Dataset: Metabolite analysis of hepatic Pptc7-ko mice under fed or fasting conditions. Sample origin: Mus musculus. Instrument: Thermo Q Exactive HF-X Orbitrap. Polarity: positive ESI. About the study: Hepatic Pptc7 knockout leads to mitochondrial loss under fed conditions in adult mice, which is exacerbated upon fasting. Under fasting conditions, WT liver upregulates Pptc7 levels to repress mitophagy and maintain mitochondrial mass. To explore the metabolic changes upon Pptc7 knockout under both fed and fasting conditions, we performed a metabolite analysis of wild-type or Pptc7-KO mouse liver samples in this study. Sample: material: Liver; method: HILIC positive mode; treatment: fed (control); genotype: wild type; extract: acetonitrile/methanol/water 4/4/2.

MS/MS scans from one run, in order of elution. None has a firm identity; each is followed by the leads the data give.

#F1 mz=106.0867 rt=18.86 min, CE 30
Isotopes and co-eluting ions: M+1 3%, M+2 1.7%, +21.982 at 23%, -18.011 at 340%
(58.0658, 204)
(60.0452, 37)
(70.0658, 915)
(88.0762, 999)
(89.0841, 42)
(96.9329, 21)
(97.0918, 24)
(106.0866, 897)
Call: [M+H]+ of C4H11NO2; best candidate, uncertain: Diethanolamine, OCCNCCO.
Assigned peaks: 58.0658 = C3H8N+ loss of CH4O2 | 70.0658 = C4H8N+ loss of 2 H2O | 88.0762 = C4H10NO+ loss of H2O | 106.0866 = C4H12NO2+ (precursor)
Chance of each structure for C4H11NO2 [M+H]+: Diethanolamine, OCCNCCO 0.61 | not listed 0.39

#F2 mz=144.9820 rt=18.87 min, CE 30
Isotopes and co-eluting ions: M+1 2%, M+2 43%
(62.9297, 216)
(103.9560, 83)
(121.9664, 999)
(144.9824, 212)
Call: Reads as inorganic or metal-containing ion.

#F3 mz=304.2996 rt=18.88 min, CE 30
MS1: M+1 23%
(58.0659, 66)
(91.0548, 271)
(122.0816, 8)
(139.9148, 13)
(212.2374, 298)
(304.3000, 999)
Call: Tentatively Benzododecinium, CCCCCCCCCCCC[N+](C)(C)Cc1ccccc1 or a related isomer (C21H38N, [M]+).
Assigned peaks: 58.0659 = C3H8N+ | 91.0548 = C7H7+ | 212.2374 = C14H30N+ loss of C7H8 | 304.3000 = C21H38N+ (precursor)
Chance of each structure for C21H38N [M]+: Benzododecinium, CCCCCCCCCCCC[N+](C)(C)Cc1ccccc1 0.52 | not listed 0.48

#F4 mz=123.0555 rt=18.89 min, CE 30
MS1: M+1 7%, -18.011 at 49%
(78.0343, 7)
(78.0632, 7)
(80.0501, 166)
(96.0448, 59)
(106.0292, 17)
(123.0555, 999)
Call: Likely Nicotinamide, NC(=O)c1cccnc1 (C6H6N2O, [M+H]+).
Assigned peaks: 78.0343 = C5H4N+ loss of CH3NO | 80.0501 = C5H6N+ loss of HNCO | 96.0448 = C5H6NO+ loss of HCN | 106.0292 = C6H4NO+ loss of NH3 | 123.0555 = C6H7N2O+ (precursor)
Chance of each structure for C6H6N2O [M+H]+: Nicotinamide, NC(=O)c1cccnc1 0.73 | not listed 0.27

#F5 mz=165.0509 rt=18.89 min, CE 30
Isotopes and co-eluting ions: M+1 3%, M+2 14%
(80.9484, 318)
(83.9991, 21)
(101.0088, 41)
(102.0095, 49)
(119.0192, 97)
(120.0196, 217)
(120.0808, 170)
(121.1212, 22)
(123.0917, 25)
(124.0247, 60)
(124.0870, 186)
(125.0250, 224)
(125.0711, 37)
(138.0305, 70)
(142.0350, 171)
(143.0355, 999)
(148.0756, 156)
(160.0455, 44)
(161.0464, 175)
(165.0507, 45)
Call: Likely magnesium adduct ion: MgC6H9N2O2+. A better scan would help confirm this.

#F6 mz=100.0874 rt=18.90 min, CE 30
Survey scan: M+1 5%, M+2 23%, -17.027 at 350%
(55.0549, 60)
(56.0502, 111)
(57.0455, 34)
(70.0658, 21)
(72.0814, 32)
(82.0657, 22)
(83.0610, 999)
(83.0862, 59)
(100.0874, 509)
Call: Ion C4H10N3+, likely [M+H]+ of C4H9N3; structure open.
Assigned peaks: 56.0502 = C3H6N+ loss of CH4N2 | 83.0610 = C4H7N2+ loss of NH3 | 100.0874 = C4H10N3+ (precursor)

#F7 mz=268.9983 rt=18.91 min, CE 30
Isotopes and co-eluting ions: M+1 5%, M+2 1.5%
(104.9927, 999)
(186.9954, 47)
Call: Likely salt cluster ion: C6H9O6Na4+.

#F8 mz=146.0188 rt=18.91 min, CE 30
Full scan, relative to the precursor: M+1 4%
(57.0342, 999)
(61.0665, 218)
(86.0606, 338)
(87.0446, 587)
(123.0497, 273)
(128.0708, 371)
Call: Not annotated.

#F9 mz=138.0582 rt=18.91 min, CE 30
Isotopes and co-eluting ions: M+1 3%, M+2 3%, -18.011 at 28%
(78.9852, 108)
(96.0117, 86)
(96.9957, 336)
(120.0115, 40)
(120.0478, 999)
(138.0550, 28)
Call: Mass differences fit H2O to 120.0478, C3H9N to 78.9852.

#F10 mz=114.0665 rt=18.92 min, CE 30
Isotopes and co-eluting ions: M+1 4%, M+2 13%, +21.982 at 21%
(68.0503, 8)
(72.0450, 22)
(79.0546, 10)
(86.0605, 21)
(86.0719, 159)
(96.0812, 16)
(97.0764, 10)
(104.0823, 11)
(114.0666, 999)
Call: Tentatively Creatinine, CN1CC(=O)NC1=N or a related isomer (C4H7N3O, [M+H]+).
Assigned peaks: 72.0450 = C3H6NO+ loss of CH2N2 | 86.0719 = C3H8N3+ loss of CO | 114.0666 = C4H8N3O+ (precursor)
Chance of each structure: Creatinine, CN1CC(=O)NC1=N as [M+H]+ 0.38 | Creatine, CN(CC(=O)O)C(=N)N as [M+H-H2O]+ 0.07 | not listed 0.55

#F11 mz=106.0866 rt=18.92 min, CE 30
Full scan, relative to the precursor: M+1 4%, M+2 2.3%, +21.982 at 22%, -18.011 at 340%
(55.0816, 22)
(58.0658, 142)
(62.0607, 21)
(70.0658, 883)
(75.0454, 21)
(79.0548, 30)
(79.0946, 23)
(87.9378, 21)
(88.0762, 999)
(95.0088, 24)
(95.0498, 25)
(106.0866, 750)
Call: Likely Diethanolamine, OCCNCCO (C4H11NO2, [M+H]+).
Assigned peaks: 58.0658 = C3H8N+ loss of CH4O2 | 70.0658 = C4H8N+ loss of 2 H2O | 88.0762 = C4H10NO+ loss of H2O | 106.0866 = C4H12NO2+ (precursor)
Chance of each structure for C4H11NO2 [M+H]+: Diethanolamine, OCCNCCO 0.71 | not listed 0.29

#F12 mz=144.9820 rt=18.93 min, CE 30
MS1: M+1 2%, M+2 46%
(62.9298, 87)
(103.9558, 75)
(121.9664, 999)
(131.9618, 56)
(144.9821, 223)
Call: Reads as inorganic or metal-containing ion.

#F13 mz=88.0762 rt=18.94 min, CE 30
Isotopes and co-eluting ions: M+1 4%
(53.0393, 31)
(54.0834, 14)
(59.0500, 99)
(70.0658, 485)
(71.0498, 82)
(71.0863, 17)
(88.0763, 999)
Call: Ion C4H10NO+, likely [M+H]+ of C4H9NO; structure open.
Assigned peaks: 53.0393 = C4H5+ loss of H2O + NH3 | 59.0500 = C3H7O+ loss of CH3N | 70.0658 = C4H8N+ loss of H2O | 71.0498 = C4H7O+ loss of NH3 | 88.0763 = C4H10NO+ (precursor)
Chance of each structure for C4H9NO [M+H]+: 3-aminobut-3-en-2-ol, C=C(N)C(C)O 0.12 | 1-aminobut-3-en-1-ol, C=CCC(N)O 0.04 | 2-methylazetidin-2-ol, CC1(O)CCN1 0.04 | not listed 0.80

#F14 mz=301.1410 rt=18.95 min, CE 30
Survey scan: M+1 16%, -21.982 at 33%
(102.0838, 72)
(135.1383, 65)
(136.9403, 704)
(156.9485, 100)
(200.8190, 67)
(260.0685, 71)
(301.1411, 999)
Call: Best ion formula, uncertain: C16H22NaO4+.

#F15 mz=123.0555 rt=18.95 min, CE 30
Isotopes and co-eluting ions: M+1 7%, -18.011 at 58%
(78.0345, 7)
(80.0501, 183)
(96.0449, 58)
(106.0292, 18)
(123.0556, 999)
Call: [M+H]+ of C6H6N2O; best candidate, uncertain: Nicotinamide, NC(=O)c1cccnc1.
Assigned peaks: 80.0501 = C5H6N+ loss of HNCO | 96.0449 = C5H6NO+ loss of HCN | 106.0292 = C6H4NO+ loss of NH3 | 123.0556 = C6H7N2O+ (precursor)
Chance of each structure for C6H6N2O [M+H]+: Nicotinamide, NC(=O)c1cccnc1 0.64 | not listed 0.36

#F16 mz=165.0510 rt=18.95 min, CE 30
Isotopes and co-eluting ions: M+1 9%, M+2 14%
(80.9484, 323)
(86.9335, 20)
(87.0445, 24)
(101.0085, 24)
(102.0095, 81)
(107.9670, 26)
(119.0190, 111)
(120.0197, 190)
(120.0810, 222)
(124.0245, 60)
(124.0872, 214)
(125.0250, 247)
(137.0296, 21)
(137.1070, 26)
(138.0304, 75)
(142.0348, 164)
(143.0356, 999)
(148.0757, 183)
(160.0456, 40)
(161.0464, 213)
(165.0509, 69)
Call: Likely magnesium adduct ion: MgC6H9N2O2+. A better scan would help confirm this.

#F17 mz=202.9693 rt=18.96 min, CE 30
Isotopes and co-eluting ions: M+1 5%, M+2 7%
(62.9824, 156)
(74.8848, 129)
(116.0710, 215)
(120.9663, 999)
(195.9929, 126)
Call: Likely salt cluster ion: C4H6O4Na2K+.

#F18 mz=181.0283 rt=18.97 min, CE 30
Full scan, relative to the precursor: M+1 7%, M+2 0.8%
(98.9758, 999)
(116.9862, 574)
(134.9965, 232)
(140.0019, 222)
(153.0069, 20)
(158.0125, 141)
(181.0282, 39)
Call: Likely calcium adduct ion: CaC6H9N2O2+.

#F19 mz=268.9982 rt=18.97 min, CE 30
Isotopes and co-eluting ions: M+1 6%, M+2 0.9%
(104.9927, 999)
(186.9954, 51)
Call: Likely salt cluster ion: C6H9O6Na4+.
